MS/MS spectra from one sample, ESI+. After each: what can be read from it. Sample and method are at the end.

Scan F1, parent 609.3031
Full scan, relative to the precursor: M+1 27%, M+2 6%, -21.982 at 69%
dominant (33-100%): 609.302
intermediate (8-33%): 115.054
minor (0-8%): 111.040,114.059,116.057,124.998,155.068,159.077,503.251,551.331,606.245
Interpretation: Fragments with one fitting formula: 115.054 C9H7+. Elutes at 414 s. CE 46.

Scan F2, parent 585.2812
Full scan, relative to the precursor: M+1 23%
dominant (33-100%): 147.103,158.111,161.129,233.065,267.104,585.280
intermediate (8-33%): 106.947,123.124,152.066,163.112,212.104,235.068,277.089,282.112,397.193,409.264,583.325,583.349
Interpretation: Best ion formula, uncertain: C24H50KO13+. This ion alone may not settle the call. Elutes at 414 s. CE 44.

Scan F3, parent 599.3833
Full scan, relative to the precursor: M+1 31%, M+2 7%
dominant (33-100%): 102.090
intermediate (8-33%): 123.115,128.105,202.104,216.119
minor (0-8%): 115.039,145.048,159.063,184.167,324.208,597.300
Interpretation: Fragments with one fitting formula: 123.115 C9H15+. Tentative formulas, best first: C26H55N4O11+ (86% of fragment height). Elutes at 374 s. CE 45.

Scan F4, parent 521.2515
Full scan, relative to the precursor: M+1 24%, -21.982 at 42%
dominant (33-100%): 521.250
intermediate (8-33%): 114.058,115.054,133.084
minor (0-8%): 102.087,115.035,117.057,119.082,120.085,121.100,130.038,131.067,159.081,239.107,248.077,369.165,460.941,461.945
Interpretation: Fragments with one fitting formula: 130.038 C7H4N3+, 121.100 C9H13+, 115.054 C9H7+. Elutes at 391 s. CE 39.

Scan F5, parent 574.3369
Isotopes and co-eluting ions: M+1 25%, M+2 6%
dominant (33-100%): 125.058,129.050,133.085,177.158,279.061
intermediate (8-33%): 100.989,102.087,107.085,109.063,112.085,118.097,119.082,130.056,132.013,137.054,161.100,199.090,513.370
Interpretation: Fragments with one fitting formula: 133.085 C6H13O3+, 118.097 C4H12N3O+, 107.085 C8H11+. Commonly read as 133.085 (polyethylene glycol unit), though other structures fit. Elutes at 389 s. CE 43.

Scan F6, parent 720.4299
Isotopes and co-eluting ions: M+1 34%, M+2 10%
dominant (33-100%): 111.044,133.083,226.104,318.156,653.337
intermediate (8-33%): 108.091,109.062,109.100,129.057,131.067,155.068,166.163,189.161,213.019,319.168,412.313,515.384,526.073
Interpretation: Fragments with one fitting formula: 111.044 C6H7O2+, 109.100 C8H13+. Elutes at 420 s. CE 55.

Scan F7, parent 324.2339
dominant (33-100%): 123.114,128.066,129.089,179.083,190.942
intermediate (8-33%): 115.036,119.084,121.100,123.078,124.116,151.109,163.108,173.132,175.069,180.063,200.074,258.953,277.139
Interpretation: Fragments with one fitting formula: 121.100 C9H13+, 119.084 C9H11+. Elutes at 368 s. CE 23.

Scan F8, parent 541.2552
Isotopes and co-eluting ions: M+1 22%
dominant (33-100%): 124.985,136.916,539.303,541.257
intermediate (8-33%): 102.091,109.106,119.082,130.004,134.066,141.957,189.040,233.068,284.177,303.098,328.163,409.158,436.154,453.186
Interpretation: Best ion formula, uncertain: C22H46KO12+. This ion alone may not settle the call. Elutes at 400 s. CE 41.

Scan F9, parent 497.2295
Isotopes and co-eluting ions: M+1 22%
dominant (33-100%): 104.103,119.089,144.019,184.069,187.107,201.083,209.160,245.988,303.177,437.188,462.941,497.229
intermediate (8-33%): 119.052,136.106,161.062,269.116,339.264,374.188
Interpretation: Not annotated. Elutes at 383 s. CE 37.

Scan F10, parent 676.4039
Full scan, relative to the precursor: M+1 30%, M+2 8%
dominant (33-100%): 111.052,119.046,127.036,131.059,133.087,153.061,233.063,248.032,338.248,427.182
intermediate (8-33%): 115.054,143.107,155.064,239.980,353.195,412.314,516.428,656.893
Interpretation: Fragments with one fitting formula: 131.059 C8H7N2+, 115.054 C9H7+. Elutes at 406 s. CE 52.

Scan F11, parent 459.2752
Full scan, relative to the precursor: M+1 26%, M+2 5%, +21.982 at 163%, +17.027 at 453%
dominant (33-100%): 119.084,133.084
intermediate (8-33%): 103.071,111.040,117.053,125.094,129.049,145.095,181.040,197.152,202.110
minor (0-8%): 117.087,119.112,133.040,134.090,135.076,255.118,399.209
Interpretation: Fragments with one fitting formula: 119.084 C9H11+, 117.053 C5H9O3+. Elutes at 382 s. CE 34.

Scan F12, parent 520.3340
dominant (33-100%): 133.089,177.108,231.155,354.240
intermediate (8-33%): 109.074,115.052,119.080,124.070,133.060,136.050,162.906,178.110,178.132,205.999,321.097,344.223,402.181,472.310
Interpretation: Fragments with one fitting formula: 119.080 C4H11N2O2+, 115.052 C9H7+, 109.074 C6H9N2+. Elutes at 416 s. CE 39.

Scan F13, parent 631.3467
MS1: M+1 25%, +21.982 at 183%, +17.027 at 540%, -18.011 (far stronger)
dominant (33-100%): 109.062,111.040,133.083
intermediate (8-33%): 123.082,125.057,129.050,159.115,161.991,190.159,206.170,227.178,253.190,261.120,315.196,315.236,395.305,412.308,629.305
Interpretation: Fragments with one fitting formula: 159.115 C12H15+. Elutes at 431 s. CE 48.

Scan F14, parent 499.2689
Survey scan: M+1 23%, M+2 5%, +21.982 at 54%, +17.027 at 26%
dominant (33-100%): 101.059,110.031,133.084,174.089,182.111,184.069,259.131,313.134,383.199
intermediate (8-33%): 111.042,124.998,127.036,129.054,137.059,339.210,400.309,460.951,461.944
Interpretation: Fragments with one fitting formula: 137.059 C8H9O2+, 129.054 C6H9O3+. Elutes at 428 s. CE 37.

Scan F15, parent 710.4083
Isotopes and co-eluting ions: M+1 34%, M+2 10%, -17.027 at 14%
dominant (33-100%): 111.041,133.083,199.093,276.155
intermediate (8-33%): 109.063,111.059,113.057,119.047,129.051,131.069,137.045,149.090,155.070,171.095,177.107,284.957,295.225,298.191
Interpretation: Fragments with one fitting formula: 149.090 C5H13N2O3+, 131.069 C6H11O3+. Elutes at 392 s. CE 54.

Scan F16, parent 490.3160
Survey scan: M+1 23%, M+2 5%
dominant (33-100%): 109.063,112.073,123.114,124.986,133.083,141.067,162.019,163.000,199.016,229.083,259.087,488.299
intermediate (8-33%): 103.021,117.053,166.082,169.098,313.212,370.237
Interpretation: Fragments with one fitting formula: 117.053 C5H9O3+. Elutes at 385 s. CE 37.

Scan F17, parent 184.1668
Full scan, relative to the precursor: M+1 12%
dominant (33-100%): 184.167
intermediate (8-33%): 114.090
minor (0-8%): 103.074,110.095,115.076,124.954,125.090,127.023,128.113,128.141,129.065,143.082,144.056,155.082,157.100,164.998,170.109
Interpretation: Fragments with one fitting formula: 110.095 C7H12N+. Elutes at 400 s. CE 12.

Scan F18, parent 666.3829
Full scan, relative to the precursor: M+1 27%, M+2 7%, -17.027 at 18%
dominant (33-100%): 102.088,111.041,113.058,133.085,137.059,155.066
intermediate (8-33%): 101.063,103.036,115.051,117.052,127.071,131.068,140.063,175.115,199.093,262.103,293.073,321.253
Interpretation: Fragments with one fitting formula: 133.085 C6H13O3+. Commonly read as 133.085 (polyethylene glycol unit), though other structures fit. Elutes at 371 s. CE 51.

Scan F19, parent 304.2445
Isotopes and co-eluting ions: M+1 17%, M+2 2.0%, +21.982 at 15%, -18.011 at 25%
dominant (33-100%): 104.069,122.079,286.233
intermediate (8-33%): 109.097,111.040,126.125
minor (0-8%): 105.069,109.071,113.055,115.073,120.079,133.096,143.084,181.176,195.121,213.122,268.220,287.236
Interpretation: Losses from the precursor: H2O to 286.233. Fragments with one fitting formula: 122.079 C4H12NO3+, 104.069 C4H10NO2+. Elutes at 406 s. CE 22.

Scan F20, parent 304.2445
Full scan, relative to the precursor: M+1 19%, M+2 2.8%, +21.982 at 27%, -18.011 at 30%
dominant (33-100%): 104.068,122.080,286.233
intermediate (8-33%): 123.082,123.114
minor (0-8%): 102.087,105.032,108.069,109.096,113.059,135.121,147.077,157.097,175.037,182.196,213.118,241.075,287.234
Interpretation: Losses from the precursor: H2O to 286.233. Elutes at 382 s. CE 22.

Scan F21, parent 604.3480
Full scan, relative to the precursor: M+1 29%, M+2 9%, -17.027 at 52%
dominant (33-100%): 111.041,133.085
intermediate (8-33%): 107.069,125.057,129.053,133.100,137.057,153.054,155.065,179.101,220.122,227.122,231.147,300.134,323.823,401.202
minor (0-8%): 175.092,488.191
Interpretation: Fragments with one fitting formula: 153.054 C8H9O3+, 133.100 C10H13+, 107.069 C4H11O3+. Elutes at 434 s. CE 46.

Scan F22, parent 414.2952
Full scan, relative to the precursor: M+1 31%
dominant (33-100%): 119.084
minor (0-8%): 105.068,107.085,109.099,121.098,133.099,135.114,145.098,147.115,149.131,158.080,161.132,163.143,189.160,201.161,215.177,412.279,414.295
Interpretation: Best ion formula, uncertain: C26H40NO3+. A better scan would help confirm this. Confidence 0.89. Elutes at 444 s. CE 31.
Peak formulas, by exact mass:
414.295 precursor
215.177 C16H23+
201.161 C15H21+
133.099 C10H13+
119.084 C9H11+

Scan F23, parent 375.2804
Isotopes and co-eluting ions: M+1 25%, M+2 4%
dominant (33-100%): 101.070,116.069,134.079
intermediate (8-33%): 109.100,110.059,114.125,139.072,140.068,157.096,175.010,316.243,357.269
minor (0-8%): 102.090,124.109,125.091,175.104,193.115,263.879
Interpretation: Losses from the precursor: H2O to 357.269. Fragments with one fitting formula: 116.069 C5H10NO2+, 109.100 C8H13+, 101.070 C4H9N2O+. Elutes at 386 s. CE 28.

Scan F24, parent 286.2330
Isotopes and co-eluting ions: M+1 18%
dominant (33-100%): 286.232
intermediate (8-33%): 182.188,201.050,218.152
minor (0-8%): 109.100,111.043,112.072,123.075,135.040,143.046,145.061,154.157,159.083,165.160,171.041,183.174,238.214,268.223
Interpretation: Losses from the precursor: H2O to 268.223. Elutes at 397 s. CE 20.

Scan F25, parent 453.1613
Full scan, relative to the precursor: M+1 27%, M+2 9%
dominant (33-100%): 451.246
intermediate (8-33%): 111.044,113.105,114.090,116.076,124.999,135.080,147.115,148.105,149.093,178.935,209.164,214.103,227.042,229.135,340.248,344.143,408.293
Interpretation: Fragments with one fitting formula: 147.115 C11H15+, 135.080 C9H11O+, 111.044 C6H7O2+. Elutes at 403 s. CE 34.

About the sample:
Organism: Homo sapiens
MS platform: Agilent 6550 QTOF
Sample: material: follicular fluid; method: RPLC positive mode; sample source: Follicular fluid; fertility status: Control
Title: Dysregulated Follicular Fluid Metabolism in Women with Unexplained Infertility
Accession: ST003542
